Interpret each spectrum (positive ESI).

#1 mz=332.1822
74.061 = 0.158 <C3H8NO+> | 84.045 = 0.311 <C4H6NO+> | 86.097 = 0.448 <C5H12N+> | 102.055 = 1.000 <C4H8NO2+> | 103.059 = 0.049
110.062 = 0.062 <C6H8NO+> | 112.077 = 0.165 <C6H10NO+> | 113.073 = 0.050 <C5H9N2O+> | 120.082 = 0.101 <C8H10N+> | 128.072 = 0.052 <C6H10NO2+>
130.087 = 0.833 <C6H12NO2+> | 132.103 = 0.437 <C6H14NO2+> | 133.105 = 0.061 | 140.070 = 0.057 <C7H10NO2+> | 141.012 = 0.078
155.082 = 0.410 <C7H11N2O2+> | 156.065 = 0.066 <C7H10NO3+> | 157.099 = 0.141 <C7H13N2O2+> | 173.093 = 0.905 <C7H13N2O3+> | 174.093 = 0.059
175.109 = 0.182 <C7H15N2O3+> | 187.145 = 0.070 <C9H19N2O2+> | 197.128 = 0.315 <C10H17N2O2+> | 198.133 = 0.052 | 201.087 = 0.140 <C8H13N2O4+>
215.140 = 0.054 <C10H19N2O3+> | 233.151 = 0.109 <C10H21N2O4+ loss of C4H5NO2> | 243.134 = 0.221 <C11H19N2O4+ loss of C3H7NO2>
-> C14H26N3O6+; most likely C14H25N3O6 as [M+H]+. No structure assigned. Retention time: 1.9 min.

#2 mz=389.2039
70.067 = 0.173 <C4H8N+> | 83.061 = 0.187 <C4H7N2+> | 84.046 = 0.591 <C4H6NO+> | 84.084 = 0.144 | 86.098 = 0.306 <C5H12N+>
101.073 = 0.177 <C4H9N2O+> | 102.055 = 0.341 <C4H8NO2+> | 127.087 = 0.110 <C6H11N2O+> | 129.066 = 0.705 <C5H9N2O2+> | 129.103 = 0.103 <C6H13N2O+>
130.049 = 0.089 | 132.102 = 0.525 <C6H14NO2+> | 167.082 = 0.593 <C8H11N2O2+> | 187.109 = 0.092 <C8H15N2O3+> | 195.075 = 0.457
196.081 = 0.089 | 197.130 = 0.550 <C10H17N2O2+> | 201.127 = 0.094 | 212.103 = 1.000 <C9H14N3O3+> | 213.086 = 0.258
215.139 = 0.105 <C10H19N2O3+> | 230.113 = 0.295 <C9H16N3O4+> | 240.100 = 0.302 <C10H14N3O4+> | 241.087 = 0.123 | 242.150 = 0.092 <C11H20N3O3+>
243.134 = 0.396 <C11H19N2O4+> | 258.108 = 0.106 <C10H16N3O5+> | 371.194 = 0.324 <C16H27N4O6+ loss of H2O>
-> [M+H]+ of C16H28N4O7; a weak lead is Glu-Gln-Leu, CC(C)CC(NC(=O)C(CCC(N)=O)NC(=O)C(N)CCC(=O)O)C(=O)O or something close to it. Retention time: 1.6 min.
Chance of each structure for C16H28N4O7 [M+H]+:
  Glu-Gln-Leu, CC(C)CC(NC(=O)C(CCC(N)=O)NC(=O)C(N)CCC(=O)O)C(=O)O (19%)
  Gln-Glu-Ile, CCC(C)C(NC(=O)C(CCC(=O)O)NC(=O)C(N)CCC(N)=O)C(=O)O (6%)
  Gln-Glu-Leu, CC(C)CC(NC(=O)C(CCC(=O)O)NC(=O)C(N)CCC(N)=O)C(=O)O (5%)
  Glu-Gln-Ile, CCC(C)C(NC(=O)C(CCC(N)=O)NC(=O)C(N)CCC(=O)O)C(=O)O (4%)
  not listed (66%)

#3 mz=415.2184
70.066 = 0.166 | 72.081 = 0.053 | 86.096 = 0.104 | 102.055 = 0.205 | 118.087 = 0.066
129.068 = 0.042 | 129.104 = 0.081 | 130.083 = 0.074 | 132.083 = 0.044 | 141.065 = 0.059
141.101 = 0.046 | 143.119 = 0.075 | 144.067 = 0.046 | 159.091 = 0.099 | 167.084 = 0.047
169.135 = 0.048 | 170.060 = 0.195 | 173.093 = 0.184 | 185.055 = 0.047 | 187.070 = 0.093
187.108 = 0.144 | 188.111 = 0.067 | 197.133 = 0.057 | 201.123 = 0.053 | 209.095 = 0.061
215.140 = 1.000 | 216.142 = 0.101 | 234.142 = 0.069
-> Small ions: 118.087 C5H12NO2+, 102.055 C4H8NO2+, 86.096 C5H12N+, 72.081 C4H10N+, 70.066 C4H8N+. Commonly read as 70.066 (proline immonium), though other structures fit. Retention time: 1.5 min.

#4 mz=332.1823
74.062 = 0.180 <C3H8NO+> | 84.045 = 0.313 <C4H6NO+> | 86.097 = 0.290 <C5H12N+> | 102.056 = 1.000 <C4H8NO2+> | 110.060 = 0.077 <C6H8NO+>
112.076 = 0.282 <C6H10NO+> | 120.080 = 0.095 <C8H10N+> | 128.071 = 0.057 <C6H10NO2+> | 130.087 = 0.998 <C6H12NO2+> | 131.087 = 0.063
132.101 = 0.337 <C6H14NO2+> | 141.012 = 0.055 | 141.067 = 0.065 <C6H9N2O2+> | 149.059 = 0.057 | 155.082 = 0.268 <C7H11N2O2+>
156.067 = 0.060 <C7H10NO3+> | 157.097 = 0.140 <C7H13N2O2+> | 159.072 = 0.057 | 173.091 = 0.678 <C7H13N2O3+> | 174.098 = 0.066
175.107 = 0.203 <C7H15N2O3+> | 185.088 = 0.054 | 187.144 = 0.074 <C9H19N2O2+> | 197.128 = 0.310 <C10H17N2O2+> | 201.087 = 0.093 <C8H13N2O4+>
215.138 = 0.072 <C10H19N2O3+> | 233.150 = 0.108 <C10H21N2O4+ loss of C4H5NO2> | 243.135 = 0.198 <C11H19N2O4+ loss of C3H7NO2>
-> C14H26N3O6+; most likely C14H25N3O6 as [M+H]+. No structure assigned. Retention time: 1.9 min.

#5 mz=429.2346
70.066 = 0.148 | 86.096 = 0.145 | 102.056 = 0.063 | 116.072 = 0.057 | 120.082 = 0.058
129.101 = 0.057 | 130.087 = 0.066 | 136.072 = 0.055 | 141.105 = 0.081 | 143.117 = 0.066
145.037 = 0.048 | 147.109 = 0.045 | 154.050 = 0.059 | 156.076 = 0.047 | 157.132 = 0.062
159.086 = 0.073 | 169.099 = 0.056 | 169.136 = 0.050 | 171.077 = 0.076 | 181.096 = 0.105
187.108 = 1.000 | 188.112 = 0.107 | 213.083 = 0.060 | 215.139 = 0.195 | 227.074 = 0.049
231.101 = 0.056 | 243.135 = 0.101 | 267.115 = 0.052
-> Small ions: 141.105 C7H13N2O+, 116.072 C5H10NO2+, 102.056 C4H8NO2+, 86.096 C5H12N+, 70.066 C4H8N+. Retention time: 1.5 min.

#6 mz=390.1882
84.045 = 0.562 <C4H6NO+> | 86.097 = 0.524 <C5H12N+> | 102.056 = 0.682 <C4H8NO2+> | 110.071 = 0.073 <C5H8N3+> | 129.066 = 0.229 <C5H9N2O2+>
130.051 = 0.086 <C5H8NO3+> | 132.102 = 0.792 <C6H14NO2+> | 141.066 = 0.161 <C6H9N2O2+> | 150.055 = 0.070 <C8H8NO2+> | 159.089 = 0.087
167.082 = 0.738 <C8H11N2O2+> | 168.067 = 0.255 <C8H10NO3+> | 171.075 = 0.094 | 186.074 = 0.126 <C3H12N3O6+> | 187.107 = 0.067 <C8H15N2O3+>
195.077 = 0.793 <C9H11N2O3+> | 196.075 = 0.079 <C13H10NO+> | 197.129 = 0.511 <C10H17N2O2+> | 198.112 = 0.066 <C10H16NO3+> | 203.108 = 0.092 <C13H15O2+>
213.087 = 0.438 <C9H13N2O4+> | 214.087 = 0.097 <C13H12NO2+> | 231.098 = 1.000 <C9H15N2O5+> | 232.097 = 0.126 <C13H14NO3+> | 241.083 = 0.211 <C10H13N2O5+>
242.086 = 0.066 | 243.134 = 0.551 <C11H19N2O4+> | 259.091 = 0.076 <C10H15N2O6+>
-> [M+H]+ of C16H27N3O8; a weak lead is Glu-Glu-Ile, CCC(C)C(NC(=O)C(CCC(=O)O)NC(=O)C(N)CCC(=O)O)C(=O)O or something close to it. Retention time: 2.0 min.
Chance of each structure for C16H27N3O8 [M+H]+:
  Glu-Glu-Leu, CC(C)CC(NC(=O)C(CCC(=O)O)NC(=O)C(N)CCC(=O)O)C(=O)O (30%)
  Glu-Glu-Ile, CCC(C)C(NC(=O)C(CCC(=O)O)NC(=O)C(N)CCC(=O)O)C(=O)O (8%)
  not listed (62%)

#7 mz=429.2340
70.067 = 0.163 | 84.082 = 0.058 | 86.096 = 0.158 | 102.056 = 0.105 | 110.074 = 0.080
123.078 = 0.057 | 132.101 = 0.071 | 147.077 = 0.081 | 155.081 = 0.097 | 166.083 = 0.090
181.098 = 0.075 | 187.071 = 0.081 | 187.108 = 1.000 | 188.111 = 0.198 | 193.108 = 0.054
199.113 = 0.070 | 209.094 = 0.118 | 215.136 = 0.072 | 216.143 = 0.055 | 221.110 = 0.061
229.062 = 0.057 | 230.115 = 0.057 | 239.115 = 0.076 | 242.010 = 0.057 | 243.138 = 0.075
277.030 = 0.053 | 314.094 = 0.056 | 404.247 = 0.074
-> Small ions: 102.056 C4H8NO2+, 86.096 C5H12N+, 84.082 C5H10N+, 70.067 C4H8N+. Commonly read as 86.096 (leucine or isoleucine immonium), 70.067 (proline immonium), though other structures fit. Retention time: 1.5 min.

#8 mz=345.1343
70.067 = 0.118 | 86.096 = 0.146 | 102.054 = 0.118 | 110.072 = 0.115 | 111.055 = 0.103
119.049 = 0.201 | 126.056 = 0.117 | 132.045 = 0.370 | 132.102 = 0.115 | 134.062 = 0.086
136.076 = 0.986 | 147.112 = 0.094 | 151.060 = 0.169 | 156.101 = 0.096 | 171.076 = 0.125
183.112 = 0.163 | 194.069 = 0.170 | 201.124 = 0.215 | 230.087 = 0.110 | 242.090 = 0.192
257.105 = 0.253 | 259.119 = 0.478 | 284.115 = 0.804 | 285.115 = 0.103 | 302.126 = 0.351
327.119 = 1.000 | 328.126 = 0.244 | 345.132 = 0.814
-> Precursor loses HNCO to 302.126, C2H4O2 to 285.115. Small ions: 147.112 C6H15N2O2+, 102.054 C4H8NO2+, 86.096 C5H12N+, 70.067 C4H8N+. Retention time: 1.6 min.

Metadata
Organism or sample type: Mus musculus
Mass spectrometer: maXis
Preparation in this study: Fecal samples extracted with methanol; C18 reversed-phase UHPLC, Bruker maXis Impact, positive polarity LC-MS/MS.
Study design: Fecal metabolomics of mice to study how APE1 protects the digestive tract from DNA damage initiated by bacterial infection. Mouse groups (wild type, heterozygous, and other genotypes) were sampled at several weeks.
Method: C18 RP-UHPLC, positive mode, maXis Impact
Material: feces
Extract: methanol
Title: SEED Mouse Fecal
